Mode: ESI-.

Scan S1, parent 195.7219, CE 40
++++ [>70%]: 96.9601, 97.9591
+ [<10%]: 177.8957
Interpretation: Likely inorganic or metal-containing ion. Confidence 0.65. The spectrum may be mixed. tR 11.2 min.

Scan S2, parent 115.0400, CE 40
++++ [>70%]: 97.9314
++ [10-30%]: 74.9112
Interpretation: Composition C5H7O3-; not identified further. A better scan would help confirm this. The spectrum may be mixed. tR 11.2 min.

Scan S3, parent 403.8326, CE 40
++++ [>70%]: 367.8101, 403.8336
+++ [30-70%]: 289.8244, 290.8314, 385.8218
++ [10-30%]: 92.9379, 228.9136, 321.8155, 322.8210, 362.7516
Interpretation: Likely inorganic or metal-containing ion. Confidence 0.80. tR 11.2 min.

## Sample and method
Instrument: Thermo Q Exactive HF-X Orbitrap
Study design: Mice were infected intraperitoneally with Escherichia coli and serum was collected 48 hours later to study changes in microbial metabolites. Infected mice are compared with uninfected controls by non-targeted metabolomics.
Method: negative ion data-dependent MS/MS
Run type: pooled QC
Sample metadata: chromatography: HILIC; SeQuant ZIC- pHILIC (150 x 2.1mm,5um); material: Blood (serum)
Title: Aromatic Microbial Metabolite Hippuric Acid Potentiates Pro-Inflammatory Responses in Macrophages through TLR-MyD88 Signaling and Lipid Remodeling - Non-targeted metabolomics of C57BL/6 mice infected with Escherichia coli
